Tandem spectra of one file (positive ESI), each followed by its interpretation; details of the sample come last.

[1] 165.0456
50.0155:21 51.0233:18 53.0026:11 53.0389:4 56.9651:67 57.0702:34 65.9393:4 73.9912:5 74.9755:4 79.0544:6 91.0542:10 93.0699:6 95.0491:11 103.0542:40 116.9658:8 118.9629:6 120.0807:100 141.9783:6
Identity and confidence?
Low-mass fragments fit 103.0542 C8H7+, 91.0542 C7H7+, 79.0544 C6H7+, 51.0233 C4H3+. Retention time: 3.4 min.

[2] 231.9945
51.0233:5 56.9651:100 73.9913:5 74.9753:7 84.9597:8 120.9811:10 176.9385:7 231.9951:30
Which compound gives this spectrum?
Reads as inorganic or metal-containing ion. Retention time: 3.5 min.

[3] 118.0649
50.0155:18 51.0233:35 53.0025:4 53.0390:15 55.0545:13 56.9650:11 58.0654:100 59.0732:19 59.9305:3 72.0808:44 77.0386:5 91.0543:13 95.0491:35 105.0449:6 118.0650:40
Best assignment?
Composition C8H8N+; not identified further. Retention time: 3.5 min.

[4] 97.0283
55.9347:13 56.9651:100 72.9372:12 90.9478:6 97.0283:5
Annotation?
Reads as inorganic or metal-containing ion. Retention time: 3.5 min.

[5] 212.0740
50.0155:45[C4H2+•] 51.0233:54[C4H3+] 53.0025:7[C3HO+] 53.0389:44[C4H5+] 55.0546:7[C4H7+] 56.0498:4[C3H6N+] 56.9651:16 69.0700:5[C5H9+] 70.0652:37[C4H8N+] 71.0729:9 77.0383:9[C6H5+] 88.0757:4[C4H10NO+] 95.0491:100[C6H7O+] 96.0525:5 105.0446:13 141.0004:65[C6H5O2S+] 170.0269:11[C7H8NO2S+] 212.0738:39[precursor]
Which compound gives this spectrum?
Best ion formula, uncertain: C10H14NO2S+. Retention time: 3.5 min.
Ranked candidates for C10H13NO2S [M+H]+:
1-(benzenesulfonyl)pyrrolidine, O=S(=O)(c1ccccc1)N1CCCC1 0.44
something else 0.56

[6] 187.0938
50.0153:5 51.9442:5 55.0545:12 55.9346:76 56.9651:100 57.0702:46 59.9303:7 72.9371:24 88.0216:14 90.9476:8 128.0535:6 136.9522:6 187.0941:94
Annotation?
Low-mass fragments fit 57.0702 C4H9+. Retention time: 3.5 min.

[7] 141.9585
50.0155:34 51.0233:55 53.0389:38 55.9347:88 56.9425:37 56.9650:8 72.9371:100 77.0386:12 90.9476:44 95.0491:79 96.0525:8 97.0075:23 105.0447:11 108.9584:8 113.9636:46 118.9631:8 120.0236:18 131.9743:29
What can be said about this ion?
Likely iron adduct ion: FeC3H4NO2+. Retention time: 3.5 min.

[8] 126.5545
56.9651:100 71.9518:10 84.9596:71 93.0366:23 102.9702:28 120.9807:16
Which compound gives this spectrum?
Reads as inorganic or metal-containing ion. Retention time: 3.5 min.

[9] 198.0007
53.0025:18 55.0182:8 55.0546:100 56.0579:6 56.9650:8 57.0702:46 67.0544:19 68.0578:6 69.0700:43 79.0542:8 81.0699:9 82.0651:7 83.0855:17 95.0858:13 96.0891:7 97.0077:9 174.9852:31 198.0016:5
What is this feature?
Unknown. Retention time: 3.5 min.

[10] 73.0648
53.0024:5 55.0545:100[C4H7+] 57.0577:3 59.5215:3 60.9580:13 73.0647:16[precursor]
What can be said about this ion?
Ion C4H9O+, likely [M+H]+ of C4H8O; structure open. Retention time: 3.5 min.
Ranked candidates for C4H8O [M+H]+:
Tetrahydrofuran, C1CCOC1 0.34
Butanone, CCC(C)=O 0.08
2-methylpropanal, CC(C)C=O 0.06
Cyclobutanol, OC1CCC1 0.03
something else 0.49

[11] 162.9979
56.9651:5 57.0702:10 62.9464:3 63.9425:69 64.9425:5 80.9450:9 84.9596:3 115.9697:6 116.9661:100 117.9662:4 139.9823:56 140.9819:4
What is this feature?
Reads as inorganic or metal-containing ion. Retention time: 3.6 min.

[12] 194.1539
50.0154:4[C4H2+•] 51.0233:9[C4H3+] 53.0025:5[C3HO+] 55.0544:6[C4H7+] 56.9651:5 58.0653:7[C3H8N+] 67.0544:9[C5H7+] 70.0652:8[C4H8N+] 79.0543:5[C6H7+] 81.0700:6[C6H9+] 84.0807:4[C5H10N+] 93.0698:5[C7H9+] 95.0491:6[C6H7O+] 95.0855:6[C7H11+] 98.0600:5[C5H8NO+] 107.0491:15[C7H7O+] 135.0441:10 194.1539:100[precursor]
Which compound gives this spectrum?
Best ion formula, uncertain: C12H20NO+. Retention time: 3.6 min.

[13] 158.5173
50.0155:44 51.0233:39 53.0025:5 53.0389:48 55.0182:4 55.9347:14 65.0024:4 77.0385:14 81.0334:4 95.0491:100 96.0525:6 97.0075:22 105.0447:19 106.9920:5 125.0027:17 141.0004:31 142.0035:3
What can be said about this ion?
No annotation. Retention time: 3.6 min.

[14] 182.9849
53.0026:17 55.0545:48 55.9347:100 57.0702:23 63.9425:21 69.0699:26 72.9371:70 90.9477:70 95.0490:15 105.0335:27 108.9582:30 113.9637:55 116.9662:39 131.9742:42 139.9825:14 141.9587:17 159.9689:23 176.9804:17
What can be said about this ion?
Reads as inorganic or metal-containing ion. Retention time: 3.6 min.

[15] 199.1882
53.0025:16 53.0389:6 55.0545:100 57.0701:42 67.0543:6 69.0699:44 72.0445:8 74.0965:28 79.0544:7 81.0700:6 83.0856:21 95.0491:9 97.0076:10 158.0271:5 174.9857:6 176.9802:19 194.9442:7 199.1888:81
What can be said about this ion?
Low-mass fragments fit 74.0965 C4H12N+. Retention time: 3.6 min.

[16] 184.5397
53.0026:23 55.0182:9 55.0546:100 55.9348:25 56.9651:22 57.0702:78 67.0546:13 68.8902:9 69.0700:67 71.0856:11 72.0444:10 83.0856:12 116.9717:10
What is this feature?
Unassigned. Retention time: 3.6 min.

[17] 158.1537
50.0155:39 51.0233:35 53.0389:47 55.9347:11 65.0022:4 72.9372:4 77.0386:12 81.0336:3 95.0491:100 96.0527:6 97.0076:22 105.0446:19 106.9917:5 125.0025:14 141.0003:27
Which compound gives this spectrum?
Best ion formula, uncertain: C9H20NO+. This spectrum alone may not be enough to confirm it. Much of the strong signal is not assigned to this ion. Retention time: 3.6 min.

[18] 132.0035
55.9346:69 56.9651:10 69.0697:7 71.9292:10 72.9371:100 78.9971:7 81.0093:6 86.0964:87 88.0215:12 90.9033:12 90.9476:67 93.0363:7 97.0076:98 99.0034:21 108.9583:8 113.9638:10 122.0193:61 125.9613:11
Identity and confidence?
No annotation. Retention time: 3.6 min.

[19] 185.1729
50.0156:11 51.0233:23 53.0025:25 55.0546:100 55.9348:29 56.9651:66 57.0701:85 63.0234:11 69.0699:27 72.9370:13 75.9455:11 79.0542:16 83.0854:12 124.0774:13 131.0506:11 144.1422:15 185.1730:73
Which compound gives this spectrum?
Best ion formula, uncertain: C11H22NO+. What was isolated is the M+1 isotope of that ion. Retention time: 3.6 min.

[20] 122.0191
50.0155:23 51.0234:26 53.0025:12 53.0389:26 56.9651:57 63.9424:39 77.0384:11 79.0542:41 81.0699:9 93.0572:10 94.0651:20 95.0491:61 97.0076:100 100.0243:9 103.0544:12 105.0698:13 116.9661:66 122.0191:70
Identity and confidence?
Low-mass fragments fit 77.0384 C6H5+, 51.0234 C4H3+. Retention time: 3.6 min.

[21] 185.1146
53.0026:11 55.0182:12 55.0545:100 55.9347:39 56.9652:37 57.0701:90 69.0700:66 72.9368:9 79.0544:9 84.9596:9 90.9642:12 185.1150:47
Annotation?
Tentative formulas, best first: C8H18NaO3+ (score 0.12, explains 63%). Low-mass fragments fit 57.0701 C4H9+. Retention time: 3.6 min.

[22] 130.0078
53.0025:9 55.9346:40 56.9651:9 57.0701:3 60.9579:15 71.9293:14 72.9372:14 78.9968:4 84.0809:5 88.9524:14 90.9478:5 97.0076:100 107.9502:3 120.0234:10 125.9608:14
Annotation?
Reads as inorganic or metal-containing ion. Retention time: 3.6 min.

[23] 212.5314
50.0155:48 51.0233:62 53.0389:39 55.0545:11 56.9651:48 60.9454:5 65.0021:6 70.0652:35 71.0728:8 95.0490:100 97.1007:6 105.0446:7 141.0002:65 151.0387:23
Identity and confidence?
Unknown. Retention time: 3.6 min.

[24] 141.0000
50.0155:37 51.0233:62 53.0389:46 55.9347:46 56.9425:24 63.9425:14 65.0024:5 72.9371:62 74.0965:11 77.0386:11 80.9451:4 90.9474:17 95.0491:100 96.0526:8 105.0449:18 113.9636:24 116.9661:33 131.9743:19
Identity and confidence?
Composition C6H5O2S+; not identified further. May be an in-source fragment. Much of the strong signal is not assigned to this ion. Retention time: 3.7 min.

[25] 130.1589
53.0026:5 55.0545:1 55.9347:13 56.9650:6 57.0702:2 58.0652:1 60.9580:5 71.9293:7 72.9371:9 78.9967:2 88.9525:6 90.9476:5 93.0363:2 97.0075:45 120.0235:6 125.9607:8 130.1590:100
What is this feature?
Best ion formula, uncertain: C8H20N+. A better scan would help confirm this. Retention time: 3.7 min.

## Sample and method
Source: Homo sapiens
Mass spectrometer: Q Exactive
Material: plasma
Clinical group: first episode psychosis
Data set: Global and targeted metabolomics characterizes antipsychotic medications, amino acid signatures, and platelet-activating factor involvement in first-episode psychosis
